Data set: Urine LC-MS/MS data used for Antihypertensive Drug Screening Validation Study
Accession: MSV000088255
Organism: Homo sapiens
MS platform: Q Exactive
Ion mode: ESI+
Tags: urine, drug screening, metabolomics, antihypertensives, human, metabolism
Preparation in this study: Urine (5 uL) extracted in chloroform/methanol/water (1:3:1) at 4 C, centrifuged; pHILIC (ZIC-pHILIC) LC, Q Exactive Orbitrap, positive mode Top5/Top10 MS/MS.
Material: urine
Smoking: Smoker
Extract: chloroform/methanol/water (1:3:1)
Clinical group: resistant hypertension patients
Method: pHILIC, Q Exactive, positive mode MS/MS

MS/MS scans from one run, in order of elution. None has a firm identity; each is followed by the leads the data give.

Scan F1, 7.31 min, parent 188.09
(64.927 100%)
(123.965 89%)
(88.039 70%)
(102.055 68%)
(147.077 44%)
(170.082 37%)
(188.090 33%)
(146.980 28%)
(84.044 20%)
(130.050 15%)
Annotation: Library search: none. Formula: undetermined. Fragments with one fitting formula: 147.077 C5H11N2O3+, 130.050 C5H8NO3+, 102.055 C4H8NO2+, 88.039 C3H6NO2+, 84.044 C4H6NO+.

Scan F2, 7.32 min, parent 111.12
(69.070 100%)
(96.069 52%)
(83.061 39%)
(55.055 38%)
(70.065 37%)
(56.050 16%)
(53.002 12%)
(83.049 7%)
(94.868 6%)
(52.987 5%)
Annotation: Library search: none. Formula: undetermined.

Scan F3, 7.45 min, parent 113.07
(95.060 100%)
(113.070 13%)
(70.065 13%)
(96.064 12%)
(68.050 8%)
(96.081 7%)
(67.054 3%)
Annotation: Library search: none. Formula: undetermined. Fragments with one fitting formula: 95.060 C5H7N2+, 70.065 C4H8N+, 68.050 C4H6N+.

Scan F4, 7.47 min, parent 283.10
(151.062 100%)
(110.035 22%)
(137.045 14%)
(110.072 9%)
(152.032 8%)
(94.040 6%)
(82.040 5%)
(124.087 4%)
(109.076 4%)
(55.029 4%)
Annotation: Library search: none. Formula: undetermined. Fragments with one fitting formula: 110.072 C5H8N3+, 94.040 C4H4N3+.

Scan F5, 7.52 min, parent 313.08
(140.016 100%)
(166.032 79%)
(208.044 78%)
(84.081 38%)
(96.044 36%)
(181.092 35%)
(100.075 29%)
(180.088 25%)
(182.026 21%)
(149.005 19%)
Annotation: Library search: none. Formula: undetermined. Fragments with one fitting formula: 100.075 C5H10NO+, 96.044 C5H6NO+, 84.081 C5H10N+.

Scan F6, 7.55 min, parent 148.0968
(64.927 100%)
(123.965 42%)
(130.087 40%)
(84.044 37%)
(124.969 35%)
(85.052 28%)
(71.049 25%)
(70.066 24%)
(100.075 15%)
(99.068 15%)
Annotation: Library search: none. Formula: undetermined. Fragments with one fitting formula: 130.087 C6H12NO2+, 100.075 C5H10NO+, 71.049 C4H7O+, 70.066 C4H8N+.

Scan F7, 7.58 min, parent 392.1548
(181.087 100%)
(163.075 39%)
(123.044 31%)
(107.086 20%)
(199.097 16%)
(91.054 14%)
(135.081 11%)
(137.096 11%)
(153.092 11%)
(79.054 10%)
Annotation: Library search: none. Formula: undetermined. Fragments with one fitting formula: 137.096 C9H13O+, 123.044 C7H7O2+, 107.086 C8H11+, 91.054 C7H7+, 79.054 C6H7+.

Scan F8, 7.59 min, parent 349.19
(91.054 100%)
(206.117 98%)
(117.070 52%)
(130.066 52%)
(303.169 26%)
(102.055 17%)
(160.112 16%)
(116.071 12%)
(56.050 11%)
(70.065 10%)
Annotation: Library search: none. Formula: undetermined. Fragments with one fitting formula: 160.112 C11H14N+, 130.066 C9H8N+, 117.070 C9H9+, 116.071 C5H10NO2+, 102.055 C4H8NO2+, 91.054 C7H7+, 70.065 C4H8N+, 56.050 C3H6N+.

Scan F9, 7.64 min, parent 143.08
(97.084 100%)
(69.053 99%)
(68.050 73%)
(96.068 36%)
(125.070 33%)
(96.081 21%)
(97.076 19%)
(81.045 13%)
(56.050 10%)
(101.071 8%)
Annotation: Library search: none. Formula: undetermined. Fragments with one fitting formula: 101.071 C4H9N2O+, 97.076 C5H9N2+, 96.081 C6H10N+, 81.045 C4H5N2+, 68.050 C4H6N+, 56.050 C3H6N+.

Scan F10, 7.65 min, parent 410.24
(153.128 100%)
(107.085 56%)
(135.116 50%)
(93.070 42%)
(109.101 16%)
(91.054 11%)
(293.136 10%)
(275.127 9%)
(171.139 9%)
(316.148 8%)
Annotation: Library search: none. Formula: undetermined. Fragments with one fitting formula: 153.128 C10H17O+, 109.101 C8H13+, 107.085 C8H11+, 93.070 C7H9+, 91.054 C7H7+.

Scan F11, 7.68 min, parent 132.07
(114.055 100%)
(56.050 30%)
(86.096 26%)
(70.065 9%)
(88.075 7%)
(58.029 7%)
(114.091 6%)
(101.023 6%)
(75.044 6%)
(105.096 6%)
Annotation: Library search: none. Formula: undetermined. Fragments with one fitting formula: 70.065 C4H8N+, 56.050 C3H6N+.

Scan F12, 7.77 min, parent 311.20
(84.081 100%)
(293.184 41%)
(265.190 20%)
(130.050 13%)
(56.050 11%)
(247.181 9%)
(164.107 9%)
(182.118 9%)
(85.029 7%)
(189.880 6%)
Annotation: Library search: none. Formula: undetermined. Fragments with one fitting formula: 85.029 C4H5O2+, 84.081 C5H10N+, 56.050 C3H6N+.

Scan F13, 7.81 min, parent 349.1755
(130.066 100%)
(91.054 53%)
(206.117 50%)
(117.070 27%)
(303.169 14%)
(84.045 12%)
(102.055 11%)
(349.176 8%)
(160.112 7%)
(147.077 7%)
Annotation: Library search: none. Formula: undetermined. Fragments with one fitting formula: 160.112 C11H14N+, 147.077 C5H11N2O3+, 117.070 C9H9+, 102.055 C4H8NO2+, 91.054 C7H7+, 84.045 C4H6NO+.

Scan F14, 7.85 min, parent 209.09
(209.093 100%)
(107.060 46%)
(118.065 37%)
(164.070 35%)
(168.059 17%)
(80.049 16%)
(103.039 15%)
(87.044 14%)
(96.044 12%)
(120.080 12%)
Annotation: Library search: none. Formula: undetermined. Fragments with one fitting formula: 103.039 C4H7O3+, 96.044 C5H6NO+, 87.044 C4H7O2+, 80.049 C5H6N+.

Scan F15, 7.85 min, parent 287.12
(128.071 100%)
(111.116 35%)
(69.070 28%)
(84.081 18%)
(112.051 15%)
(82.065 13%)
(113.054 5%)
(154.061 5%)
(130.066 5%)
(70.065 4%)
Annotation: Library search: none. Formula: undetermined. Fragments with one fitting formula: 84.081 C5H10N+, 82.065 C5H8N+, 69.070 C5H9+.

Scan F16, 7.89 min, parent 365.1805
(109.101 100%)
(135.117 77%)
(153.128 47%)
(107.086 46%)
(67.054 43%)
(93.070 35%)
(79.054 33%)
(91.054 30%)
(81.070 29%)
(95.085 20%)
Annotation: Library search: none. Formula: undetermined. Fragments with one fitting formula: 153.128 C10H17O+, 135.117 C10H15+, 109.101 C8H13+, 107.086 C8H11+, 95.085 C7H11+, 93.070 C7H9+, 91.054 C7H7+, 81.070 C6H9+, 79.054 C6H7+, 67.054 C5H7+.

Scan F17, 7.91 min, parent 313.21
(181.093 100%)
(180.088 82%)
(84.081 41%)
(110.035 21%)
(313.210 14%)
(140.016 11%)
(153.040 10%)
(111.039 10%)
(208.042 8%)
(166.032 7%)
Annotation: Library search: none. Formula: undetermined. Fragments with one fitting formula: 110.035 C4H4N3O+, 84.081 C5H10N+.

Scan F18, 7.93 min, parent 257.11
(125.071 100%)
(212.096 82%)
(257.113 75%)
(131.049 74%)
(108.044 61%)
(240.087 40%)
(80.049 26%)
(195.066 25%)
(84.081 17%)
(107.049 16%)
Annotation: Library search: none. Formula: undetermined. Fragments with one fitting formula: 84.081 C5H10N+, 80.049 C5H6N+.

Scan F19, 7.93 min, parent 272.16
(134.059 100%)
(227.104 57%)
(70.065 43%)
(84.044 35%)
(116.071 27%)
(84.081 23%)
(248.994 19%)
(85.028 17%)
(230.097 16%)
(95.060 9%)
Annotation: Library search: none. Formula: undetermined. Fragments with one fitting formula: 116.071 C5H10NO2+, 95.060 C5H7N2+, 84.081 C5H10N+, 84.044 C4H6NO+, 70.065 C4H8N+.

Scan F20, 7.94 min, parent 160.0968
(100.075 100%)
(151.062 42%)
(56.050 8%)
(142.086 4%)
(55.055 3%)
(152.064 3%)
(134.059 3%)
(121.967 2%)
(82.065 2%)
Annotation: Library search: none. Formula: undetermined. Fragments with one fitting formula: 100.075 C5H10NO+, 56.050 C3H6N+.

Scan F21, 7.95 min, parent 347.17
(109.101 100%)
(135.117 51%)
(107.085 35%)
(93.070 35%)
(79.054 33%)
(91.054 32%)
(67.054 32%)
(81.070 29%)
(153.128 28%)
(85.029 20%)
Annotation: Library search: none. Formula: undetermined. Fragments with one fitting formula: 135.117 C10H15+, 109.101 C8H13+, 107.085 C8H11+, 93.070 C7H9+, 91.054 C7H7+, 85.029 C4H5O2+, 81.070 C6H9+, 79.054 C6H7+, 67.054 C5H7+.

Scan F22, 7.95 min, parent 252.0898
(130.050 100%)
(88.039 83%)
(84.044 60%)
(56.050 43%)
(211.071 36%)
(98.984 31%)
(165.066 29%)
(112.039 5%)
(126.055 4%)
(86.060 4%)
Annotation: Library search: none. Formula: undetermined. Fragments with one fitting formula: 130.050 C5H8NO3+, 88.039 C3H6NO2+, 84.044 C4H6NO+, 56.050 C3H6N+.

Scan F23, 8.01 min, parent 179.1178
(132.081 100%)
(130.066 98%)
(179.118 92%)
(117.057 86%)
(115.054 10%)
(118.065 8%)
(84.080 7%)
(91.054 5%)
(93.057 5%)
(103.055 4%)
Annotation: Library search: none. Formula: undetermined. Fragments with one fitting formula: 132.081 C9H10N+, 118.065 C8H8N+, 91.054 C7H7+.

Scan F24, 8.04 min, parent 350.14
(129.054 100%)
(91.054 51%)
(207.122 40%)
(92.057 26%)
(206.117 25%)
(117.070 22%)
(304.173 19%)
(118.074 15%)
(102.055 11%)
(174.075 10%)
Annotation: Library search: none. Formula: undetermined. Fragments with one fitting formula: 129.054 C6H9O3+, 117.070 C9H9+, 102.055 C4H8NO2+, 91.054 C7H7+.

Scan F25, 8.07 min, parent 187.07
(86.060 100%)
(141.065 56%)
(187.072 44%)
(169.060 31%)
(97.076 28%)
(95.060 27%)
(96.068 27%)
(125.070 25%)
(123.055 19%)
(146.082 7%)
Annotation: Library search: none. Formula: undetermined. Fragments with one fitting formula: 141.065 C6H9N2O2+, 97.076 C5H9N2+, 95.060 C5H7N2+, 86.060 C4H8NO+.

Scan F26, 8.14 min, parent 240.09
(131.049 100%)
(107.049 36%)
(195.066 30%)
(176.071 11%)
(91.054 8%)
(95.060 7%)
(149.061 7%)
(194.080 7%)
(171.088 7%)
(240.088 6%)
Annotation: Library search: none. Formula: undetermined. Fragments with one fitting formula: 131.049 C9H7O+, 107.049 C7H7O+, 95.060 C5H7N2+, 91.054 C7H7+.

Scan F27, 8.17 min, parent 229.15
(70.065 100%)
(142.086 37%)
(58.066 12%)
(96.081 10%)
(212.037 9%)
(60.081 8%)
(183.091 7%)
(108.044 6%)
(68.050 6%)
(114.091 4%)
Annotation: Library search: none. Formula: undetermined. Fragments with one fitting formula: 96.081 C6H10N+, 70.065 C4H8N+, 68.050 C4H6N+, 60.081 C3H10N+.

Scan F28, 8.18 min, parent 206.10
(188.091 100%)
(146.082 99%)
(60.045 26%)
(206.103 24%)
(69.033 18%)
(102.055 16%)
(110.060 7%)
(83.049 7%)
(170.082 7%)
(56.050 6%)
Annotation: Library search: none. Formula: undetermined. Fragments with one fitting formula: 56.050 C3H6N+.

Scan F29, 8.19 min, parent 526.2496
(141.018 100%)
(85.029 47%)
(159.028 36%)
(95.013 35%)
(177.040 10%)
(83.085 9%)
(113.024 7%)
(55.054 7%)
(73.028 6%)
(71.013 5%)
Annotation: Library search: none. Formula: undetermined. Fragments with one fitting formula: 113.024 C5H5O3+, 95.013 C5H3O2+, 85.029 C4H5O2+, 83.085 C6H11+, 73.028 C3H5O2+, 55.054 C4H7+.

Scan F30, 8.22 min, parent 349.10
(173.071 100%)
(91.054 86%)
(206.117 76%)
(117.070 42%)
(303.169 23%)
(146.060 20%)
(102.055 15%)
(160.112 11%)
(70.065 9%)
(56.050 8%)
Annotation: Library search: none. Formula: undetermined. Fragments with one fitting formula: 173.071 C10H9N2O+, 117.070 C9H9+, 102.055 C4H8NO2+, 91.054 C7H7+, 70.065 C4H8N+, 56.050 C3H6N+.
